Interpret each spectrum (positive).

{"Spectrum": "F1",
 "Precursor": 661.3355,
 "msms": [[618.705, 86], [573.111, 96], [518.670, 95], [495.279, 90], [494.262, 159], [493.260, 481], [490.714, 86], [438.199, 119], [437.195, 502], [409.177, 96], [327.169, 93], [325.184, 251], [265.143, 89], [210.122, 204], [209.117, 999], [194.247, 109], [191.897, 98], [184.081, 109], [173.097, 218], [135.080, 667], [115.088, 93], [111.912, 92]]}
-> Best ion formula, uncertain: C39H49O9+. A better scan would help confirm this. RT 6.2 min.
Ranked candidates for C39H48O9 [M+H]+: CC(C)(c1ccc(OCC(O)CO)cc1)c1ccc(OCC(O)COc2ccc(C(C)(C)c3ccc(OCC(O)CO)cc3)cc2)cc1 (0.32); COC(O)COc1ccc(C(C)(C)c2ccc(OCC(O)COc3ccc(C(C)(C)c4ccc(OCC(O)OC)cc4)cc3)cc2)cc1 (0.04); not listed (0.64)

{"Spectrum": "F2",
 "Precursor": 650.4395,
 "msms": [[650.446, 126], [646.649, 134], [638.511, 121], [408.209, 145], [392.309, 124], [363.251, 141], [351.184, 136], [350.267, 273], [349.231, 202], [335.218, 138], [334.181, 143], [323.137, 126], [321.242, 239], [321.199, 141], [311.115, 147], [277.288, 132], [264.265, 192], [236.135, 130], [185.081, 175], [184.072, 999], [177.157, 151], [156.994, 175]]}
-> Fragments: 350.267 C21H36NO3+, 321.242 C20H33O3+, 185.081 C9H13O4+, 184.072 C5H15NO4P+. Probably PC 25:1;O, C33H64NO9P, as [M+H]+. RT 7.9 min.

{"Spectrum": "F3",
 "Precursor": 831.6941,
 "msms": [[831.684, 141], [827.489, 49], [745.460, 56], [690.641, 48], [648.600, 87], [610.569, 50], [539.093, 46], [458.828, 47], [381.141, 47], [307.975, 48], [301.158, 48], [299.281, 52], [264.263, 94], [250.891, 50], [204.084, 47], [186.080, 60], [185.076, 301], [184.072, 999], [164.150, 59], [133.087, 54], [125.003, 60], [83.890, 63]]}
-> Fragment formulas: 690.641 C44H84NO4+, 648.600 C38H83NO4P+, 184.072 C5H15NO4P+. Best ion formula, uncertain: C47H96N2O7P+. RT 8.2 min.

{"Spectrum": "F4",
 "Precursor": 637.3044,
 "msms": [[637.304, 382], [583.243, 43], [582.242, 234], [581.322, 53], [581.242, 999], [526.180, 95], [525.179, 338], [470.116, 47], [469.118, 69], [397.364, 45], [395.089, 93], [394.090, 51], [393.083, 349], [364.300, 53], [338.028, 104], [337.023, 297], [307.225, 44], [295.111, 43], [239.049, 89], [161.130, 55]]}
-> Mass differences fit C4H8 to 581.242. Main product ions: 581.242 C29H43O8P2+, 525.179 C25H35O8P2+, 393.083 C15H23O8P2+. Best ion formula, uncertain: C33H51O8P2+. RT 8.8 min.
Ranked candidates for C33H50O8P2 [M+H]+: CC(C)(C)c1ccc(OP2(=O)OCC3(CO2)COP(=O)(Oc2ccc(C(C)(C)C)cc2C(C)(C)C)OC3)c(C(C)(C)C)c1 (0.47); not listed (0.53)

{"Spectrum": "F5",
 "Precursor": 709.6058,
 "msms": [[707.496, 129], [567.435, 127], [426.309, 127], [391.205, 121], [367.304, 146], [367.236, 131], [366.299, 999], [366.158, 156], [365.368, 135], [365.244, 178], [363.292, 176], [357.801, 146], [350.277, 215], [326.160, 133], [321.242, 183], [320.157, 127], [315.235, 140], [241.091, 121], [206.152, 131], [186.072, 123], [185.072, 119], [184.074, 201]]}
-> Best ion formula, uncertain: C40H82N2NaO6+. This ion alone may not settle the call. RT 7.8 min.

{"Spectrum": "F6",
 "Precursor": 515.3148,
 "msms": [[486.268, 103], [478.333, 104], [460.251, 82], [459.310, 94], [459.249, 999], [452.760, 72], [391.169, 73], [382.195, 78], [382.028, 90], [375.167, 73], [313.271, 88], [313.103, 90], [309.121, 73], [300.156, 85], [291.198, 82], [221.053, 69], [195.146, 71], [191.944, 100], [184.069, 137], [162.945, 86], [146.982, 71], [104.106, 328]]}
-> Mass differences fit C4H8 to 459.249. By mass alone: 104.106 C5H14NO+. RT 6.8 min.

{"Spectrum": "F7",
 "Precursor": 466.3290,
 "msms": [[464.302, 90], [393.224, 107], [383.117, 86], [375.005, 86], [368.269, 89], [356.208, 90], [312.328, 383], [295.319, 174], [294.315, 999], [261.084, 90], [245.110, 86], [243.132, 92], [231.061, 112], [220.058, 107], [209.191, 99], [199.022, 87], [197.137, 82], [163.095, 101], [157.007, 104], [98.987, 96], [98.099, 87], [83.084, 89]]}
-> Assigned ions: 312.328 C20H42NO+, 294.315 C20H40N+, 209.191 C14H25O+. A weak lead: LPE O-18:1, C23H48NO6P, [M+H]+. RT 7.7 min.

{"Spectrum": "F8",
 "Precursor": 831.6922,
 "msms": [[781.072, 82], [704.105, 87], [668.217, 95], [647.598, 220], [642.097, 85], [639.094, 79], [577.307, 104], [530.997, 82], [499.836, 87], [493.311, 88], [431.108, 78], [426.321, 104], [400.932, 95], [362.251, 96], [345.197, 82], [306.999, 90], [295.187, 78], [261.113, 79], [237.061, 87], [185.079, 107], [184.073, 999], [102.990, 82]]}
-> Best ion formula, uncertain: C47H96N2O7P+. A better scan would help confirm this. RT 7.1 min.

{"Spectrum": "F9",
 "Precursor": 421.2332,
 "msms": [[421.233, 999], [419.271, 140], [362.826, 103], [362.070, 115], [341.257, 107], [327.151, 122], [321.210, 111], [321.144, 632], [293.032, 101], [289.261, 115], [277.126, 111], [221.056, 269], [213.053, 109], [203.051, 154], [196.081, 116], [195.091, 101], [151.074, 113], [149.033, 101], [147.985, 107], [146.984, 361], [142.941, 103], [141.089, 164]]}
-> Peaks explained: 321.144 C12H27NaO6P+, 146.984 C4H4O4P+. Tentatively Tri(butoxyethyl)phosphate, CCCCOCCOP(=O)(OCCOCCCC)OCCOCCCC (C18H39O7P, [M+Na]+). RT 7.2 min.

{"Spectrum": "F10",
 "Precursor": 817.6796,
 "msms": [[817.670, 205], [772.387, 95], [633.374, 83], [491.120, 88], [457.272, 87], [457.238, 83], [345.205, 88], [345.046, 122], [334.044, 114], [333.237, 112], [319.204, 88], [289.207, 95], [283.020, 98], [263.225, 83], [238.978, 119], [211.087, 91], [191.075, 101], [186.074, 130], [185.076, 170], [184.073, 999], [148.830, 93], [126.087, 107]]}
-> Peaks explained: 186.074 C8H12NO4+, 184.073 C5H15NO4P+. A weak lead: PC O-38:2, C46H90NO7P, [M+NH4]+. RT 7.7 min.

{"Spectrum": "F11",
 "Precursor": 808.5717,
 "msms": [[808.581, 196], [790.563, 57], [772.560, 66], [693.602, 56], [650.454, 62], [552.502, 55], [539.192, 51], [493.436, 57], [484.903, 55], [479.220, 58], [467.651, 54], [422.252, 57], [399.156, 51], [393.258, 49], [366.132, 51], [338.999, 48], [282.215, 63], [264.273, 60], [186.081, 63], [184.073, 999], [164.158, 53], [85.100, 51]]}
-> Main product ions: 422.252 C23H36NO6+, 184.073 C5H15NO4P+. Likely formula C42H82NO11P ([M+H]+, ion C42H83NO11P+). RT 7.9 min.
Ranked candidates: CCCCCCCCCCCCCCCC(=O)OCC(COP(=O)([O-])OCC[N+](C)(C)C)OC(=O)CCCCCCCC1OOC(CCCCCCCC)O1 as [M+H]+ (0.38); CCCCCCCCCCCCCCCC(=O)OCC(COP(=O)(O)OCC[N+](C)(C)C)OC(=O)CCCCCCCC1OOOC1CCCCCCCC as [M]+ (0.10); not listed (0.52)

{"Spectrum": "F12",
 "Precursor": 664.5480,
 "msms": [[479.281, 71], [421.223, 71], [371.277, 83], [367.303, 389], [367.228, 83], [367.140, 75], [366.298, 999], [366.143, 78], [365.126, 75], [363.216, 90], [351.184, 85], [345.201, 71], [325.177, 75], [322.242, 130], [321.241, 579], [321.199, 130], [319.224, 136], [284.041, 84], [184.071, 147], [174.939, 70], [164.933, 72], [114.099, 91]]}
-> Best ion formula, uncertain: C40H74NO6+. A better scan would help confirm this. RT 7.8 min.

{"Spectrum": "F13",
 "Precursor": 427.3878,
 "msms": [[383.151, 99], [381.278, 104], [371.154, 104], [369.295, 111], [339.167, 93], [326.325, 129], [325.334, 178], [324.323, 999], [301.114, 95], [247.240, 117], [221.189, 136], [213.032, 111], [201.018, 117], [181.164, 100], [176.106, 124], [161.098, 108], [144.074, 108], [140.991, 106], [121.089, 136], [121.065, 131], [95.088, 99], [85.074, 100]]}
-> Candidate ion formulas, none certain: C25H51N2O3+ 0.14. RT 8.4 min.

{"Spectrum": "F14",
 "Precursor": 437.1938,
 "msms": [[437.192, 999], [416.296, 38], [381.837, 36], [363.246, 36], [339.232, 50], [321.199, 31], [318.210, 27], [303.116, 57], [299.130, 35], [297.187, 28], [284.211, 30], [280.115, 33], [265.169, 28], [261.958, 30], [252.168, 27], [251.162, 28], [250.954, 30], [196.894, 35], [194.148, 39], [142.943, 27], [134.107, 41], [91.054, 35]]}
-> Best ion formula, uncertain: C24H30NaO6+. A better scan would help confirm this. RT 6.2 min.

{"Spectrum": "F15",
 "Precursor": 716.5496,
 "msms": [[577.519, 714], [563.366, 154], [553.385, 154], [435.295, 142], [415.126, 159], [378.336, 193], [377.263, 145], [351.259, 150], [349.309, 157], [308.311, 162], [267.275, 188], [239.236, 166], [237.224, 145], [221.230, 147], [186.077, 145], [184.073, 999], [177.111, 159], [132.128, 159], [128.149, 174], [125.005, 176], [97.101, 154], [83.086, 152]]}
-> By mass alone: 97.101 C7H13+, 83.086 C6H11+. RT 8.4 min.

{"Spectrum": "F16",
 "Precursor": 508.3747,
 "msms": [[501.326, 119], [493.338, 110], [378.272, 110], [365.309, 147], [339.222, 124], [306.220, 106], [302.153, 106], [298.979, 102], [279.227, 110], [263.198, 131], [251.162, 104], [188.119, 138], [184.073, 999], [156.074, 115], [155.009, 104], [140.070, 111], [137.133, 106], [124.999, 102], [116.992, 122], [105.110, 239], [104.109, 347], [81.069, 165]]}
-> Fragments: 306.220 C15H33NO3P+, 251.162 C15H23O3+, 184.073 C5H15NO4P+, 140.070 C7H10NO2+, 137.133 C10H17+, 81.069 C6H9+. Best ion formula, uncertain: C26H55NO6P+. RT 7.1 min.

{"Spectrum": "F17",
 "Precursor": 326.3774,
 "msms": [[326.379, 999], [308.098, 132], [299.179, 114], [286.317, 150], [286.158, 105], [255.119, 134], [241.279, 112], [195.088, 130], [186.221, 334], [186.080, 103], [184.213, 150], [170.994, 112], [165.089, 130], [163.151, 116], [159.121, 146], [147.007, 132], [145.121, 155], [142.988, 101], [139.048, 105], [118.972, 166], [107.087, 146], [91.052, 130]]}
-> Best ion formula, uncertain: C22H48N+. Much of the strong signal is not assigned to this ion. RT 8.1 min.

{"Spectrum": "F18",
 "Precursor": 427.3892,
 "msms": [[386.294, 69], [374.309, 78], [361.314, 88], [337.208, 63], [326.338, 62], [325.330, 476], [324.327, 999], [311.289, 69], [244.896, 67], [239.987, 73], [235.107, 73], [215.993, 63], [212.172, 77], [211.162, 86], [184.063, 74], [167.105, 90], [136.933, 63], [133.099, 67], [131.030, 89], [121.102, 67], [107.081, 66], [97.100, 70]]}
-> Fragment formulas: 324.327 C21H42NO+, 121.102 C9H13+, 107.081 C3H11N2O2+. Likely formula C25H50N2O3 ([M+H]+, ion C25H51N2O3+). RT 7.3 min.
Ranked candidates for C25H50N2O3 [M+H]+: carboxymethyl-dimethyl-[3-(octadecanoylamino)propyl]azanium, CCCCCCCCCCCCCCCCCC(=O)NCCC[N+](C)(C)CC(=O)[O-] (0.38); CC(C)CCCCCCCCCCCCCCC(=O)NCCC[N+](C)(C)CC(=O)[O-] (0.07); not listed (0.55)

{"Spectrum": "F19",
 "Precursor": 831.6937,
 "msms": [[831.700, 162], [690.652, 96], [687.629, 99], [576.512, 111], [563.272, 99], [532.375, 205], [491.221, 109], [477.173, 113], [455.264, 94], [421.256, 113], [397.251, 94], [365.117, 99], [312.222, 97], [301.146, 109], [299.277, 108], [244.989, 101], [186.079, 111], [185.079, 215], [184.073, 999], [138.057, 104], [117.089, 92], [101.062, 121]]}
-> Fragments: 576.512 C33H71NO4P+, 532.375 C28H55NO6P+, 184.073 C5H15NO4P+. A weak lead: SM 42:0;O4, C47H97N2O8P, [M+H-H2O]+. RT 7.7 min.

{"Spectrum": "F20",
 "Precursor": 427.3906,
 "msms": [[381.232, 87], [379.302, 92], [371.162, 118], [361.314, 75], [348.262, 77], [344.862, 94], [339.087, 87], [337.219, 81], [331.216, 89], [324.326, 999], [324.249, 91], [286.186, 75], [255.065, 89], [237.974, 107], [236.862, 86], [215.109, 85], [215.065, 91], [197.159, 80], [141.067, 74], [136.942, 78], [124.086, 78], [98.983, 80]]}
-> Best ion formula, uncertain: C25H51N2O3+. RT 6.8 min.
Ranked candidates for C25H50N2O3 [M+H]+: carboxymethyl-dimethyl-[3-(octadecanoylamino)propyl]azanium, CCCCCCCCCCCCCCCCCC(=O)NCCC[N+](C)(C)CC(=O)[O-] (0.38); CC(C)CCCCCCCCCCCCCCC(=O)NCCC[N+](C)(C)CC(=O)[O-] (0.04); not listed (0.58)

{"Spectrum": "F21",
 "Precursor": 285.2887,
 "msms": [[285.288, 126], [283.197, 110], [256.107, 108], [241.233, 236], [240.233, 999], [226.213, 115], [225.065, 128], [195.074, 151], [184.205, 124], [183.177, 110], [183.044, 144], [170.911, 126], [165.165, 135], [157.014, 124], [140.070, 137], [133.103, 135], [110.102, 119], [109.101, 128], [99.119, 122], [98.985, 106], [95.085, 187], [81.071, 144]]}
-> Fragments: 240.233 C15H30NO+, 109.101 C8H13+, 95.085 C7H11+, 81.071 C6H9+. Likely formula C17H36N2O ([M+H]+, ion C17H37N2O+). Much of the strong signal is not assigned to this ion. RT 5.6 min.

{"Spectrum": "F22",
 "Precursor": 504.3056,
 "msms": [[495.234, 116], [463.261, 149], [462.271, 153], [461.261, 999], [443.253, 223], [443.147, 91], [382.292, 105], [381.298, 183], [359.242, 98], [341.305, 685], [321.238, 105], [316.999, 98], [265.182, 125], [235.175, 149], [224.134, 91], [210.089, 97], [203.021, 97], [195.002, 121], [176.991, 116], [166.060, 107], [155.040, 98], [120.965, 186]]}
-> Fragment formulas: 461.261 C21H43NaO7P+, 443.253 C21H41NaO6P+, 381.298 C21H42NaO4+, 341.305 C21H41O3+, 195.002 C3H9NaO6P+, 176.991 C3H7NaO5P+. Probably LPE 18:0, C23H48NO7P, as [M+Na]+. RT 7.4 min.

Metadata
Instrument: maXis
Run type: medium control
Title: Bicarbonate and Pseudomonas 3D
Keywords: 3D Microbial culture
Accession: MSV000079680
